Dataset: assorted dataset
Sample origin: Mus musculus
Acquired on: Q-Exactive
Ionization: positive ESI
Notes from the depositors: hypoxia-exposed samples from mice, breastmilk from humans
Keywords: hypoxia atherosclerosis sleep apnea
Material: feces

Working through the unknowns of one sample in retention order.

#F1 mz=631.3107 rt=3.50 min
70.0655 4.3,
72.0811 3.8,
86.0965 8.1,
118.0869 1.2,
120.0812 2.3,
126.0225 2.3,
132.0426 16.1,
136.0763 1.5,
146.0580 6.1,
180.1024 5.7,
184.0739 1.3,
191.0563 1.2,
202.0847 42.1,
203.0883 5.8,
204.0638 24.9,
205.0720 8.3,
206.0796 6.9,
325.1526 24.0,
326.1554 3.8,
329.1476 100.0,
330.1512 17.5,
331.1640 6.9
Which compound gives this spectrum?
Best ion formula, uncertain: C33H44N4NaO7+.
Possible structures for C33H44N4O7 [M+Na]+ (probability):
CCC1=C(C)C(Cc2[nH]c(Cc3[nH]c(CC4NC(=O)C(C)=C4CCO)c(C)c3CCC(=O)O)c(CCC(=O)O)c2C)NC1=O 0.25
something else 0.75

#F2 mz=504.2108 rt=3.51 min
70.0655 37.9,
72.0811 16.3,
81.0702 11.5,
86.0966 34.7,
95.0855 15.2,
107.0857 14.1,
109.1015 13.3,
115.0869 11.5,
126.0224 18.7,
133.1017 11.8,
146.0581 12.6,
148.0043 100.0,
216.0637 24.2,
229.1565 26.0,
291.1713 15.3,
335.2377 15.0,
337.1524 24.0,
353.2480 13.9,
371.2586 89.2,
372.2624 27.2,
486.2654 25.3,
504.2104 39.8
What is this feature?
Fragments with one fitting formula: 86.0966 C5H12N+, 72.0811 C4H10N+, 70.0655 C4H8N+.

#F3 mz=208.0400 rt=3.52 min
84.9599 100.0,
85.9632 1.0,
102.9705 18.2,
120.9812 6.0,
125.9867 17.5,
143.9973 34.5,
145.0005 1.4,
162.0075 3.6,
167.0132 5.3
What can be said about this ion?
Probably not a sample metabolite as such: calcium adduct ion, CaC7H10N3O2+.

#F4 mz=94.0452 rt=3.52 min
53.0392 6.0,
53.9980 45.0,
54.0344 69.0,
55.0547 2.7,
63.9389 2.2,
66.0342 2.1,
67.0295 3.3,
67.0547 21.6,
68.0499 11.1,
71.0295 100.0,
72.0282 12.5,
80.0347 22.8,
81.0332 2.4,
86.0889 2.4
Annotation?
No annotation.

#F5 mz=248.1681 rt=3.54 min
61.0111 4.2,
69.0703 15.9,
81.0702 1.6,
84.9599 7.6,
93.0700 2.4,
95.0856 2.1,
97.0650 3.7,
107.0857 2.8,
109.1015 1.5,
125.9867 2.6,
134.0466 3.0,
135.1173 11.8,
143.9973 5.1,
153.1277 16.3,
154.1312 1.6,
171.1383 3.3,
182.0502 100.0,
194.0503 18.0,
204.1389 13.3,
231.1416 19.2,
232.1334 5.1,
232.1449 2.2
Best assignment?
Neutral losses: NH3 to 231.1416. The ion is C12H26NO2S+. A better scan would help confirm this. Much of the strong signal is not assigned to this ion.

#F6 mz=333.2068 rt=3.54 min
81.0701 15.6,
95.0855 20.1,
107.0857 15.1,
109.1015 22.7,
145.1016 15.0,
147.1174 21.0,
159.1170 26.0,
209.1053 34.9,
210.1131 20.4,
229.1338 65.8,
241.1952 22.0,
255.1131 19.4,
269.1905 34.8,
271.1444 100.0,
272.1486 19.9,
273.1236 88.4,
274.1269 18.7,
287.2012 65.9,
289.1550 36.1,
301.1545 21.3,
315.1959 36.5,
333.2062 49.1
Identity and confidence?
Neutral losses: H2O to 315.1959, CH2O2 to 287.2012, CH2O2 + H2O to 269.1905. C20H29O4+; most likely C20H28O4 as [M+H]+. No structure assigned.

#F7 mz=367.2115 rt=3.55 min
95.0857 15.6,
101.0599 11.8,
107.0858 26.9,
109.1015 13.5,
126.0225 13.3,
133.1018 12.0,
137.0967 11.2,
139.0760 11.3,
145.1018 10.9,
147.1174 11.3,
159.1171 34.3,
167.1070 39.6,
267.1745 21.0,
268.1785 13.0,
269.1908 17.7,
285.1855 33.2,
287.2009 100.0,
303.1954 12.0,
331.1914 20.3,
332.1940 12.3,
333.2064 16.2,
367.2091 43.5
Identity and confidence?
Neutral losses: 2 H2O to 331.1914, CH2O2 + H2O to 303.1954. C20H31O6+; most likely C20H30O6 as [M+H]+. No structure assigned.

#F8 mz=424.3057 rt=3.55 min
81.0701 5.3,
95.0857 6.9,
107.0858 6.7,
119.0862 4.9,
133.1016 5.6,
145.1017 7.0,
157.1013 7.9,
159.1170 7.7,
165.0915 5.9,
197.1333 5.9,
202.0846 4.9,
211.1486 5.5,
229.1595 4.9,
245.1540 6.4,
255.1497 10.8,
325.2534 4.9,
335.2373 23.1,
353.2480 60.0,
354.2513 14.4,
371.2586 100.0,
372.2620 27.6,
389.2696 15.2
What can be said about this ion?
Neutral losses: H2O + NH3 to 389.2696. [M+NH4]+ of C24H38O5; probably 3-alpha-7-beta-12-keto, CC(CCC(=O)O)C1CCC2C3C(O)CC4CC(O)CCC4(C)C3CC(=O)C12C or a near isomer. Class: Steroids and steroid derivatives.
Possible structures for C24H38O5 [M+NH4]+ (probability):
3-alpha-7-beta-12-keto, CC(CCC(=O)O)C1CCC2C3C(O)CC4CC(O)CCC4(C)C3CC(=O)C12C 0.46
CC(CCC(=O)O)C1CCC2C3C(=O)C(O)C4CC(O)CCC4(C)C3CCC12C 0.05
3alpha,12beta-Dihydroxy-11-oxo-5beta-cholan-24-oic Acid, CC(CCC(=O)O)C1CCC2C3CCC4CC(O)CCC4(C)C3C(=O)C(O)C12C 0.04
CC(CCC(=O)O)C1CCC2C3OC(=O)CC4CC(O)CCC4(C)C3CCC12C 0.03
CC(CCC(=O)O)C1CC(=O)C2C3CCC4CC(O)CCC4(C)C3CC(O)C12C 0.03
something else 0.39

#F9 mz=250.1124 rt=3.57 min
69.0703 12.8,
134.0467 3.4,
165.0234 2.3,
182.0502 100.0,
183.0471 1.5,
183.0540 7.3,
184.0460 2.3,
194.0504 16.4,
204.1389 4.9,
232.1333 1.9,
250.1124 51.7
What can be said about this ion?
Neutral losses: C4H8 to 194.0504, C5H8 to 182.0502. [M+H]+ of C11H15N5S; best candidate, uncertain: N-(3-methylbut-2-enyl)-2-methylsulfanyl-7H-purin-6-amine, CSc1nc(NCC=C(C)C)c2[nH]cnc2n1. Class: Imidazopyrimidines.
Possible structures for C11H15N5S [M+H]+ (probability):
N-(3-methylbut-2-enyl)-2-methylsulfanyl-7H-purin-6-amine, CSc1nc(NCC=C(C)C)c2[nH]cnc2n1 0.69
something else 0.31

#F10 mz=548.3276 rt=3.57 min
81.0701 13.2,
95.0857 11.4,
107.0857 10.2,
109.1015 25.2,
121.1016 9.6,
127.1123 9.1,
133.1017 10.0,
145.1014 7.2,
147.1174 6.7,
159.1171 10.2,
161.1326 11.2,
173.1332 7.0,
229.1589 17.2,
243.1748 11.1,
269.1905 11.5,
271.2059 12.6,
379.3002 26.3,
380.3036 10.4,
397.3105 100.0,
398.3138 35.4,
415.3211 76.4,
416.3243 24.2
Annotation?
Best ion formula, uncertain: C27H50NO8S+.

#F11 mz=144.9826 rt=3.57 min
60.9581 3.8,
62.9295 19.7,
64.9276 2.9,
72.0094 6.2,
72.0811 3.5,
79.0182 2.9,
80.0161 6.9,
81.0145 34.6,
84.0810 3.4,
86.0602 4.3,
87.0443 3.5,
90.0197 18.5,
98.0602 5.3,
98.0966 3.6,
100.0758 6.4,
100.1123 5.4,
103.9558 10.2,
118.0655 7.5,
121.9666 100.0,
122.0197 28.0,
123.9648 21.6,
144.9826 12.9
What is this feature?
Reads as inorganic or metal-containing ion. A better scan would help confirm this.

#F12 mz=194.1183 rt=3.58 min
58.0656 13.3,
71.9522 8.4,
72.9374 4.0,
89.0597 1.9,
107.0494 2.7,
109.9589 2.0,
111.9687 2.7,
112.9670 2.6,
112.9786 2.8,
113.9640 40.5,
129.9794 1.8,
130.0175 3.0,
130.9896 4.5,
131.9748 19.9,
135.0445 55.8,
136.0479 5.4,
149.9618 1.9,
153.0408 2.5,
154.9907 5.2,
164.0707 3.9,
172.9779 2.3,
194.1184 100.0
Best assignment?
Neutral losses: C3H9N to 135.0445. C11H16NO2+; most likely C11H15NO2 as [M+H]+. No structure assigned.

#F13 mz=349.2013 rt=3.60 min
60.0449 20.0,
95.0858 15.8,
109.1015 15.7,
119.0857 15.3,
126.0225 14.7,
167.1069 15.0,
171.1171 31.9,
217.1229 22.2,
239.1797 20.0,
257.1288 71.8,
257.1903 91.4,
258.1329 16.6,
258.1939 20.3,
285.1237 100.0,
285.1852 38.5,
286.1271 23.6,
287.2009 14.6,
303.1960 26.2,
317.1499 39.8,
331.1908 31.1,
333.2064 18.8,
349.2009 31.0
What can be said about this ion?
Neutral losses: H2O to 331.1908, CH2O2 to 303.1960, CH2O2 + H2O to 285.1852. C20H29O5+; most likely C20H28O5 as [M+H]+. No structure assigned.

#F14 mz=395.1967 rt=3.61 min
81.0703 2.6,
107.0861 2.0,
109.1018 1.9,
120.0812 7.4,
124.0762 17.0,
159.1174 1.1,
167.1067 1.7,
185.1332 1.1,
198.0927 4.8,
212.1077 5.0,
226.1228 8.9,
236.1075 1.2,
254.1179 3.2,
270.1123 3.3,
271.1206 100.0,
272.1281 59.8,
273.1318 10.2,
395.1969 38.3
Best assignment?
Best ion formula, uncertain: C23H27N2O4+.

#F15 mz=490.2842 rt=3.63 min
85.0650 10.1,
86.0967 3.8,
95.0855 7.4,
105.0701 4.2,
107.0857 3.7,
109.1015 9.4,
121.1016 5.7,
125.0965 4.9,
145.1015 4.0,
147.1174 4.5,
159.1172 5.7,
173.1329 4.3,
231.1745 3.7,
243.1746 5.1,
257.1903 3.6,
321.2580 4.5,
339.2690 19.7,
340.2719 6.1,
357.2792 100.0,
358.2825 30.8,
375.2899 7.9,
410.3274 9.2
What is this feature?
C24H44NO7S+; most likely C24H40O7S as [M+NH4]+. No structure assigned.
